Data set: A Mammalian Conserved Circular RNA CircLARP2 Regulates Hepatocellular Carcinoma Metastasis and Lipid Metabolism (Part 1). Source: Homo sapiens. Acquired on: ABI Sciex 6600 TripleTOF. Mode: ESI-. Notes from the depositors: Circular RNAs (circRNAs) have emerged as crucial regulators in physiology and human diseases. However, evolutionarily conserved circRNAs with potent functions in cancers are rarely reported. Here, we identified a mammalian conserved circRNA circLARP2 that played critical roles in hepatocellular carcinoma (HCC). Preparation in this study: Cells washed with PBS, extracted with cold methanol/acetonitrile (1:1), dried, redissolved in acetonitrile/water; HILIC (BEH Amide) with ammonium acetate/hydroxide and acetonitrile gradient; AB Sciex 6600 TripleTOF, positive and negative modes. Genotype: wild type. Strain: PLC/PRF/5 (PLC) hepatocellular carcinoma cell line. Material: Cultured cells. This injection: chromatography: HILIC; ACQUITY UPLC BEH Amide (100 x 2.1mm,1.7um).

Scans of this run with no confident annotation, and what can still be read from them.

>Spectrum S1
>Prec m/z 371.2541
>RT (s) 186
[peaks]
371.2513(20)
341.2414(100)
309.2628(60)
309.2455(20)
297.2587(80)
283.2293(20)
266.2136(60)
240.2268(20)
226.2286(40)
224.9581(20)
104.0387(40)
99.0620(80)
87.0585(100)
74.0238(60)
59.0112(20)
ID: Composition C19H35N2O5-; not identified further. A better scan would help confirm this. Some main peaks are unassigned, so the spectrum may be mixed.

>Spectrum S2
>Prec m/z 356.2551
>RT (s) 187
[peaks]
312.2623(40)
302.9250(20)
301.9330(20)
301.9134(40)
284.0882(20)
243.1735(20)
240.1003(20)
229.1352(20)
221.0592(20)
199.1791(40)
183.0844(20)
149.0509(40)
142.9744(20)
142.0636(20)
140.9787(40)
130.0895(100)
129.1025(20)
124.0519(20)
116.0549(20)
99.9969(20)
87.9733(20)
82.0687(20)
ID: Peaks explained: 129.1025 C6H13N2O-, 124.0519 C5H6N3O-. Tentative composition C18H34N3O4-. Some main peaks are unassigned, so the spectrum may be mixed.

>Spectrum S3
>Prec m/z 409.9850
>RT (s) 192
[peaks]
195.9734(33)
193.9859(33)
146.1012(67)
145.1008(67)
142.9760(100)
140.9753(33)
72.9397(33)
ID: Likely inorganic or metal-containing ion. The spectrum may be mixed.

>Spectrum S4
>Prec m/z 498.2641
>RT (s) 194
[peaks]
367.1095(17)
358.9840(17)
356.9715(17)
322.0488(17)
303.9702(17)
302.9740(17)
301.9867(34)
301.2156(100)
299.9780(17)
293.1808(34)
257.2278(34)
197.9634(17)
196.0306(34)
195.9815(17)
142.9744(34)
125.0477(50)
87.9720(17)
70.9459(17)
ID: A weak lead: LPE 20:5, C25H42NO7P, [M-H]-. A better scan would help confirm this.

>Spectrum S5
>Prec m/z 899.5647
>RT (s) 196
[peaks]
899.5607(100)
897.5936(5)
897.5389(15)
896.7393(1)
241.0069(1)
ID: Tentative composition C48H84O13P-.

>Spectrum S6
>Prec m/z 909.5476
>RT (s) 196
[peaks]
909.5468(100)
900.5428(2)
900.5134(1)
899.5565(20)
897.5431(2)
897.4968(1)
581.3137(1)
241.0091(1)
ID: Tentative composition C49H82O13P-.

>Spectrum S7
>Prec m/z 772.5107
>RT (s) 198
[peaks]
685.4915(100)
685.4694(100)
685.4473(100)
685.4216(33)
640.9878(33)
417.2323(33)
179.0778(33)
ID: Tentative composition C41H75NO10P-.

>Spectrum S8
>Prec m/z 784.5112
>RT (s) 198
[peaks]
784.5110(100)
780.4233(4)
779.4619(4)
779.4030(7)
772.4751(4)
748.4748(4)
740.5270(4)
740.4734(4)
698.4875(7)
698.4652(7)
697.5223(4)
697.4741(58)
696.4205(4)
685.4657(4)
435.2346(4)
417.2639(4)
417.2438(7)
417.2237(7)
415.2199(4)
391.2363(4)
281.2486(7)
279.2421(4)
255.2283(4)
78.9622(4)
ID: Tentative composition C42H75NO10P-.
